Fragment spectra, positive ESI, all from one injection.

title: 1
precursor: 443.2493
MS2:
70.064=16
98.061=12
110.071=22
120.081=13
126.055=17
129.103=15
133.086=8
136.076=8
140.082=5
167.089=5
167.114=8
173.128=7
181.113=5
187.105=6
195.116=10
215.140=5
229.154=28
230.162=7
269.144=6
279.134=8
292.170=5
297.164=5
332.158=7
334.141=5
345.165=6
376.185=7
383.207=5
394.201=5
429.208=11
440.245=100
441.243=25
Best ion formula, uncertain: C20H35N4O7+. A better scan would help confirm this. Some main peaks are unassigned, so the spectrum may be mixed. Elutes at 3.1 min.

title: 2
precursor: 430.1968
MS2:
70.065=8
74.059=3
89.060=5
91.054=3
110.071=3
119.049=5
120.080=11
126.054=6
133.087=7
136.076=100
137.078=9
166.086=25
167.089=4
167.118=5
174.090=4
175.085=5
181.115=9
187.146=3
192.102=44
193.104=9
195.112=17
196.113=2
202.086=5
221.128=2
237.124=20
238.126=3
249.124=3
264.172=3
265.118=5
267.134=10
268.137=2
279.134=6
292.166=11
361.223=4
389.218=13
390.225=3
Likely Tyr-Thr-Phe, CC(O)C(NC(=O)C(N)Cc1ccc(O)cc1)C(=O)NC(Cc1ccccc1)C(=O)O or a close isomer (C22H27N3O6, [M+H]+). Likely class: Carboxylic acids and derivatives. Confidence 0.72. Elutes at 3.2 min.
Annotated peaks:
70.065 = C4H8N+
119.049 = C8H7O+
120.080 = C8H10N+
126.054 = C6H8NO2+
136.076 = C8H10NO+
166.086 = C9H12NO2+
167.118 = C9H15N2O+
192.102 = C11H14NO2+
195.112 = C10H15N2O2+
202.086 = C12H12NO2+
237.124 = C12H17N2O3+
265.118 = C13H17N2O4+
267.134 = C13H19N2O4+
279.134 = C14H19N2O4+
292.166 = C15H22N3O3+
Candidates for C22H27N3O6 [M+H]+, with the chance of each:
0.72 Tyr-Thr-Phe, CC(O)C(NC(=O)C(N)Cc1ccc(O)cc1)C(=O)NC(Cc1ccccc1)C(=O)O
0.28 other

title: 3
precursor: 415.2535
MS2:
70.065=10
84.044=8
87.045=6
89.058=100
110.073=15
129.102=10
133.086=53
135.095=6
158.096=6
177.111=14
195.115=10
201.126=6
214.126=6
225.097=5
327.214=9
By mass alone: 158.096 C11H12N+, 133.086 C6H13O3+, 129.102 C6H13N2O+, 84.044 C4H6NO+, 70.065 C4H8N+. Elutes at 3.2 min.

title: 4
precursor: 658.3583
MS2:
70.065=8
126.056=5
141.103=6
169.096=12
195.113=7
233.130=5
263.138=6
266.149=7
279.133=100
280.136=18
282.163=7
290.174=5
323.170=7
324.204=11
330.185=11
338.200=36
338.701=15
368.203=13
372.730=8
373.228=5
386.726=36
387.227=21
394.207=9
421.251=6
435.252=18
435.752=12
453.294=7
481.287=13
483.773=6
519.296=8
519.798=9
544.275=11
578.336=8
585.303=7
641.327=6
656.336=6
Best ion formula, uncertain: C32H48N7O8+. Confidence 0.67. Elutes at 3.3 min.
Annotated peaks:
70.065 = C4H8N+
126.056 = C6H8NO2+
141.103 = C7H13N2O+
169.096 = C8H13N2O2+
195.113 = C10H15N2O2+
266.149 = C13H20N3O3+
279.133 = C14H19N2O4+
290.174 = C17H24NO3+
324.204 = C15H26N5O3+
330.185 = C23H24NO+
338.200 = C21H26N2O2+•
394.207 = C18H28N5O5+
453.294 = C19H41N4O8+
544.275 = C27H38N5O7+
585.303 = C29H41N6O7+ (loss of C3H7NO)
641.327 = C32H45N6O8+ (loss of NH3)

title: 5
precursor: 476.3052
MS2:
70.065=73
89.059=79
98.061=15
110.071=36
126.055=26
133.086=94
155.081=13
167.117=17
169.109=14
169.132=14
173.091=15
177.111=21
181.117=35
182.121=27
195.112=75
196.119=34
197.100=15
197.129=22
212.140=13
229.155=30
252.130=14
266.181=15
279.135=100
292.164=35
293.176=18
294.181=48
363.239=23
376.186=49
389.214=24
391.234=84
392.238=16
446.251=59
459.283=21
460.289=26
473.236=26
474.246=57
Best ion formula, uncertain: C20H46NO11+. A better scan would help confirm this. Some main peaks are unassigned, so the spectrum may be mixed. Elutes at 3.3 min.

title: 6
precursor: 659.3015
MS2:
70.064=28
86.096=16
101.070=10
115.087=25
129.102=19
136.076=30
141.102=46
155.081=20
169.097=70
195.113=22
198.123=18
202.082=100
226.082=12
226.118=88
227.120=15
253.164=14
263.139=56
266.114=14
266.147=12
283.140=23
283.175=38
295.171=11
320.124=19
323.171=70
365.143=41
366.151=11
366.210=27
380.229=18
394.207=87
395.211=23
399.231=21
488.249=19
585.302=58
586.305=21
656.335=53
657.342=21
Best ion formula, uncertain: C31H43N6O10+. A better scan would help confirm this. Confidence 0.68. Elutes at 3.3 min.
Annotated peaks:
70.064 = C4H8N+
86.096 = C5H12N+
115.087 = C5H11N2O+
129.102 = C6H13N2O+
136.076 = C8H10NO+
141.102 = C7H13N2O+
155.081 = C7H11N2O2+
169.097 = C8H13N2O2+
195.113 = C10H15N2O2+
198.123 = C9H16N3O2+
202.082 = C7H12N3O4+
226.082 = C9H12N3O4+
226.118 = C10H16N3O3+
253.164 = C11H25O6+
263.139 = C14H19N2O3+
266.114 = C12H16N3O4+
266.147 = C8H20N5O5+
295.171 = C20H23O2+
320.124 = C15H18N3O5+
366.151 = C13H24N3O9+
585.302 = C29H41N6O7+ (loss of C2H2O3)

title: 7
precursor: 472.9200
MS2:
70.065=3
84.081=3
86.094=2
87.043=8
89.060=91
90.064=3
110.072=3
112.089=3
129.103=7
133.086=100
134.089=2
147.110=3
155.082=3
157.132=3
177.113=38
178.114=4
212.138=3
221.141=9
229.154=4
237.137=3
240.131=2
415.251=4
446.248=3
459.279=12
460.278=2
By mass alone: 133.086 C6H13O3+, 129.103 C6H13N2O+, 89.060 C4H9O2+, 87.043 C4H7O2+. Elutes at 3.3 min.

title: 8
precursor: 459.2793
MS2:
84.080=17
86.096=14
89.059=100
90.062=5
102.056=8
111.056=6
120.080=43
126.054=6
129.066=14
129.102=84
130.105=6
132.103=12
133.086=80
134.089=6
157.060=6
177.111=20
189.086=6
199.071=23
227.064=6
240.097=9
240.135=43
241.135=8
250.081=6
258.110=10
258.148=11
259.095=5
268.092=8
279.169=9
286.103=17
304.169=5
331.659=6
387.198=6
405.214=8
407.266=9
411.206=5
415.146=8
By mass alone: 157.060 C6H9N2O3+, 129.066 C5H9N2O2+, 120.080 C8H10N+, 111.056 C5H7N2O+, 102.056 C4H8NO2+, 89.059 C4H9O2+, 86.096 C5H12N+. Elutes at 3.3 min.

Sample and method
Source: Homo sapiens
Acquired on: maXis
Study design: Saliva from ten healthy volunteers was collected at nine time points over a day, with some time points taken before and after tooth brushing. The study profiles saliva metabolite variation over time and with brushing.
Preparation in this study: Saliva extracted with standard methanol extraction; C18 reversed-phase UHPLC, Bruker maXis Impact, positive mode LC-MS/MS, 12 min gradient.
Run details: material: saliva; time: time point 2; extract: methanol; treatment: after tooth brushing
Study: SEED - Saliva Metabolomics
MassIVE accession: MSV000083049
